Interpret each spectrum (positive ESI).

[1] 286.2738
286.2737(45) "precursor";268.2628(100) "C17H34NO+ (loss of H2O)";100.0737(10);86.0581(7)
Annotation?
Ion formula C17H36NO2+; adduct and structure open. A better scan would help confirm this. Confidence 0.97. RT = 572 s.
Possible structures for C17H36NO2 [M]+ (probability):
- 2-carboxyethyl-dodecyl-dimethylazanium, CCCCCCCCCCCC[N+](C)(C)CCC(=O)O, p=0.39
- other, p=0.61

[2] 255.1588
237.1841(70);223.1321(28) "C13H19O3+ (loss of CH4O)";219.1736(35);205.1217(32) "C13H17O2+ (loss of CH6O2)"
191.1788(44);177.1628(26) "C13H21+ (loss of CH2O4)";177.1269(100) "C12H17O+ (loss of C2H6O3)";159.1164(42) "C12H15+ (loss of C2H8O4)"
135.1164(43) "C10H15+ (loss of C4H8O4)";125.0594(63) "C7H9O2+ (loss of C7H14O2)";121.1009(41) "C9H13+ (loss of C5H10O4)";111.0801(34) "C7H11O+ (loss of C7H12O3)"
109.1009(55) "C8H13+ (loss of C6H10O4)";107.0852(42) "C8H11+ (loss of C6H12O4)";98.9838(59);95.0852(46) "C7H11+ (loss of C7H12O4)"
81.0696(40) "C6H9+ (loss of C8H14O4)";69.0698(38) "C5H9+ (loss of C9H14O4)"
Best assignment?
Ion C14H23O4+, likely [M+H]+ of C14H22O4; structure open. Confidence 0.72. RT = 573 s

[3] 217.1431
203.1272(48) "C10H19O4+ (loss of CH2)";185.0956(5);171.1165(5);157.1217(10) "C9H17O2+ (loss of C2H4O2)"
157.1009(7);153.0907(17) "C9H13O2+ (loss of C2H8O2)";135.0802(19) "C9H11O+ (loss of C2H10O3)";125.0958(100) "C8H13O+ (loss of C3H8O3)"
107.0853(22) "C8H11+ (loss of C3H10O4)";97.1010(69) "C7H13+ (loss of C4H8O4)";93.0697(6) "C7H9+ (loss of C4H12O4)";83.0853(23) "C6H11+ (loss of C5H10O4)"
81.0697(6) "C6H9+ (loss of C5H12O4)";79.0539(5) "C6H7+ (loss of C5H14O4)";69.0333(5) "C4H5O+ (loss of C7H16O3)";67.0542(8) "C5H7+ (loss of C6H14O4)"
55.0545(17) "C4H7+ (loss of C7H14O4)"
What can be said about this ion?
Tentatively Dimethyl azelate, COC(=O)CCCCCCCC(=O)OC (C11H20O4, [M+H]+). Confidence 0.70. RT = 581 s.
Possible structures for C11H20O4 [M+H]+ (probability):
- Dimethyl azelate, COC(=O)CCCCCCCC(=O)OC, p=0.70
- 10-Methoxy-10-oxodecanoic acid, COC(=O)CCCCCCCCC(=O)O, p=0.04
- other, p=0.26

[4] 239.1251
239.1268(23) "precursor";221.1531(69);211.1688(48);207.1376(100)
189.1271(35);179.1426(57);161.1322(48);147.1166(23) "C11H15+ (loss of H5NaO4)"
121.1009(28) "C9H13+ (loss of C2H7NaO4)";119.0853(29) "C9H11+ (loss of C2H9NaO4)";107.0853(20) "C8H11+ (loss of C3H9NaO4)";105.0697(22) "C8H9+ (loss of C3H11NaO4)"
97.0646(22) "C6H9O+ (loss of C5H11NaO3)";95.0853(36) "C7H11+ (loss of C4H9NaO4)";95.0489(46) "C6H7O+ (loss of C5H13NaO3)";93.0697(27) "C7H9+ (loss of C4H11NaO4)"
81.0697(37) "C6H9+ (loss of C5H11NaO4)";57.0337(51) "C3H5O+ (loss of C8H15NaO3)"
What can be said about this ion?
Best ion formula, uncertain: C11H20NaO4+. Confidence 0.88. RT = 581 s

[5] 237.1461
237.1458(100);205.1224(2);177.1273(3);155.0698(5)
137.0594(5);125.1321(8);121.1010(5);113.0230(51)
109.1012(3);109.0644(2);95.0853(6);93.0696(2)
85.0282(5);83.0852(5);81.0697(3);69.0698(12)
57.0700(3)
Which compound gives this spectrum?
Best ion formula, uncertain: C12H22NaO3+. A better scan would help confirm this. RT = 582 s

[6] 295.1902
277.1795(59) "C17H25O3+ (loss of H2O)";249.1846(42) "C16H25O2+ (loss of CH2O2)";221.1325(100);221.1157(32)
193.1219(28) "C12H17O2+ (loss of C5H10O2)";175.1113(34) "C12H15O+ (loss of C5H12O3)";147.1166(31) "C11H15+ (loss of C6H12O4)";133.1009(39) "C10H13+ (loss of C7H14O4)"
121.1009(36) "C9H13+ (loss of C8H14O4)";119.0852(31) "C9H11+ (loss of C8H16O4)";109.1010(60) "C8H13+ (loss of C9H14O4)";107.0853(33) "C8H11+ (loss of C9H16O4)"
95.0853(48) "C7H11+";85.0281(31) "C4H5O2+";83.0853(36) "C6H11+";81.0697(38) "C6H9+"
69.0698(33) "C5H9+";57.0701(52) "C4H9+"
Identity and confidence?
Ion formula C17H27O4+; adduct and structure open. Confidence 0.99. RT = 593 s

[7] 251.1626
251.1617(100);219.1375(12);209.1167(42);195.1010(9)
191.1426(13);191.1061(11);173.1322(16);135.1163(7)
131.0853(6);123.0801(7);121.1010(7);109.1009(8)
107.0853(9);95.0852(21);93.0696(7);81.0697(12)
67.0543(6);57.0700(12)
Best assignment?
Mass differences fit C3H6 to 209.1167, C4H8 to 195.1010. Fragments with one fitting formula: 173.1322 C13H17+, 135.1163 C10H15+, 131.0853 C10H11+, 123.0801 C8H11O+, 121.1010 C9H13+, 109.1009 C8H13+, 107.0853 C8H11+, 95.0852 C7H11+, 93.0696 C7H9+, 81.0697 C6H9+, 67.0543 C5H7+, 57.0700 C4H9+. No confident formula. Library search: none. RT = 598 s

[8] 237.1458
237.1461(100) "precursor";191.1425(7);177.1273(8) "C12H17O+ (loss of H5NaO2)";173.1319(8)
163.0386(56);153.0907(22) "C9H13O2+ (loss of C3H9NaO)";149.1323(7) "C11H17+ (loss of CH5NaO3)";149.0230(23)
135.1165(9) "C10H15+ (loss of C2H7NaO3)";121.1009(14) "C9H13+ (loss of C3H9NaO3)";111.0438(46) "C6H7O2+ (loss of C6H15NaO)";109.1011(11) "C8H13+ (loss of C4H9NaO3)"
107.0853(12) "C8H11+ (loss of C4H11NaO3)";95.0853(15) "C7H11+ (loss of C5H11NaO3)";93.0697(9) "C7H9+ (loss of C5H13NaO3)";81.0697(13) "C6H9+ (loss of C6H13NaO3)"
67.0542(9) "C5H7+ (loss of C7H15NaO3)";57.0701(8) "C4H9+ (loss of C8H13NaO3)"
Annotation?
Ion formula C12H22NaO3+; adduct and structure open. Confidence 0.91. RT = 600 s

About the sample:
Source given for the study: environmental samples
Preparation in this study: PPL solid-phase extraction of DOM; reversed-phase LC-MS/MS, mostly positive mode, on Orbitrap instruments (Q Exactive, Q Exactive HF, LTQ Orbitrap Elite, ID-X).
Method: laboratory 16
Material: algae extract 5% in marine DOM
Extract: PPL solid-phase extraction
Dataset: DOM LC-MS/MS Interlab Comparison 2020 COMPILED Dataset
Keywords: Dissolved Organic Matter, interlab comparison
